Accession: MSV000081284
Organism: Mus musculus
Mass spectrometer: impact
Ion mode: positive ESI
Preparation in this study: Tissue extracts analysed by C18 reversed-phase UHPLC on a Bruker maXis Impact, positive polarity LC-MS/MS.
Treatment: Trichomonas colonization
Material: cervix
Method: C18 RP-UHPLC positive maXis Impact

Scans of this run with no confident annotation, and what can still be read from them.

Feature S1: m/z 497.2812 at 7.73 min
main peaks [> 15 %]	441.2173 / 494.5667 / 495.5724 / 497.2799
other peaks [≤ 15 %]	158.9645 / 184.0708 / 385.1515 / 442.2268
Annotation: Best ion formula, uncertain: C24H41N4O5S+. This scan alone may not settle the call. Much of the strong signal is not assigned to this ion.

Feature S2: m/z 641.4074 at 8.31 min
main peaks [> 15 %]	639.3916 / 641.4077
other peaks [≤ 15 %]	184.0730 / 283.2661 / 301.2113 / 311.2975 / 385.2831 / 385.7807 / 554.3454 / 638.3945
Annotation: Best ion formula, uncertain: C36H58NaO8+. This scan alone may not settle the call.

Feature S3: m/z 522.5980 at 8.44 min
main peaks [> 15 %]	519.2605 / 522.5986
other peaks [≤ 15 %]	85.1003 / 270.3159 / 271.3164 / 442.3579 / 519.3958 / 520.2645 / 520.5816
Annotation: Best ion formula, uncertain: C36H76N+. This scan alone may not settle the call.

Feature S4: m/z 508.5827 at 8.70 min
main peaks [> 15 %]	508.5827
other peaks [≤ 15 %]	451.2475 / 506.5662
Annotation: The ion is C35H74N+. This scan alone may not settle the call.

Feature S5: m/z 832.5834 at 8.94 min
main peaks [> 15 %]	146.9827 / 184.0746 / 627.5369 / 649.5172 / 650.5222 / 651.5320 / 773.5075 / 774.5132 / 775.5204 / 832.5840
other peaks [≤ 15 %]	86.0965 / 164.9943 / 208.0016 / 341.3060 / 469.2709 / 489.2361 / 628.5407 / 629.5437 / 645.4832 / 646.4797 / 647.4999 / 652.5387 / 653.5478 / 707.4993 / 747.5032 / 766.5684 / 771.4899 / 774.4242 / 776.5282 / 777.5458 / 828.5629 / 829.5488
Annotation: Best ion formula, uncertain: C46H84NNaO8P+. Likely class: Glycerophospholipids. Confidence 0.61.
Peaks:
86.0965 C5H12N+
146.9827 C2H5NaO4P+
341.3060 C21H41O3+
773.5075 C43H75NaO8P+ (C3H9N lost)
776.5282 C42H76NNaO8P+ (C4H8 lost)
832.5840 C46H84NNaO8P+ precursor

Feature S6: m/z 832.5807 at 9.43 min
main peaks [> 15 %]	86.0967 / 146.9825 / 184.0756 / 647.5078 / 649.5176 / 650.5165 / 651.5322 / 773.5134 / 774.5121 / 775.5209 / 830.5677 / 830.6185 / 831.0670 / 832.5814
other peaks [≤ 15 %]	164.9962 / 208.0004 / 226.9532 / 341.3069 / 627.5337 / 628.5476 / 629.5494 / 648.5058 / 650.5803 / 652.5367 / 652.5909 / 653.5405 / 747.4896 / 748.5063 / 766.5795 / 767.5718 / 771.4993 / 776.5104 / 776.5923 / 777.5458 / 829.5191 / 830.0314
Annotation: Best ion formula, uncertain: C46H84NNaO8P+. Likely class: Glycerophospholipids. Confidence 0.61.
Peaks:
86.0967 C5H12N+
146.9825 C2H5NaO4P+
341.3069 C21H41O3+
773.5134 C43H75NaO8P+ (C3H9N lost)
774.5121 C42H74NNaO8P+ (C4H10 lost)
832.5814 C46H84NNaO8P+ precursor

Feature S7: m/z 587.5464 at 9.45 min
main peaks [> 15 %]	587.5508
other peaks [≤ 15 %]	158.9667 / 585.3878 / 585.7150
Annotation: Likely inorganic or metal-containing ion. This scan alone may not settle the call. Confidence 0.74.

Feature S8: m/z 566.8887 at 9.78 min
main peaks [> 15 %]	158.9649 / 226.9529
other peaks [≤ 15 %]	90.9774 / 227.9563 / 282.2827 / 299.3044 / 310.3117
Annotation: Likely inorganic or metal-containing ion. Confidence 0.80.

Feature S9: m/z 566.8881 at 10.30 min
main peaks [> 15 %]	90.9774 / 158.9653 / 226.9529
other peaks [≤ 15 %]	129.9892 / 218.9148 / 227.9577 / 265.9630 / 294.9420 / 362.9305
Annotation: Likely inorganic or metal-containing ion. Confidence 0.80.

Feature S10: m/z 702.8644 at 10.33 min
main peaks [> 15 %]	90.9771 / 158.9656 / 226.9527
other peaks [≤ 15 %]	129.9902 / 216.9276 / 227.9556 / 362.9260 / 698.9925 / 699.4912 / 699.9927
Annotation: Likely salt cluster ion: C7H14O21P2Na9+. This scan alone may not settle the call. Confidence 0.80.

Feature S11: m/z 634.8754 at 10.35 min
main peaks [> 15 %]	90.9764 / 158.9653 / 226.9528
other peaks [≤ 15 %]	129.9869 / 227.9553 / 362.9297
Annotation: Likely inorganic or metal-containing ion. Confidence 0.80.

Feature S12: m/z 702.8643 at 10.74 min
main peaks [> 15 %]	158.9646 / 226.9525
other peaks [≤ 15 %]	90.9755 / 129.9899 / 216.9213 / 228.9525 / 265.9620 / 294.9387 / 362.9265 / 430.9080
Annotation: Likely salt cluster ion: C7H14O21P2Na9+. This scan alone may not settle the call. Confidence 0.78.

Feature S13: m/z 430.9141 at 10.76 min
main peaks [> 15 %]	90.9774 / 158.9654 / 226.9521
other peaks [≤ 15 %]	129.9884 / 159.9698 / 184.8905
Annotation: Likely inorganic or metal-containing ion. Confidence 0.80.

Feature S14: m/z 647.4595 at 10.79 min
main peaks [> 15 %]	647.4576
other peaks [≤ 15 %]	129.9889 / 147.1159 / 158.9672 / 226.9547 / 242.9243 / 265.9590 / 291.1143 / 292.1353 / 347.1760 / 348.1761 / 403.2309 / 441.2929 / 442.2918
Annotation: The ion is C42H64O3P+. This scan alone may not settle the call.

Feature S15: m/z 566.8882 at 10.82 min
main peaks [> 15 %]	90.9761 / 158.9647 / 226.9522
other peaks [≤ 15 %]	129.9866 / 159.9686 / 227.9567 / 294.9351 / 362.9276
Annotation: Likely inorganic or metal-containing ion. Confidence 0.80.
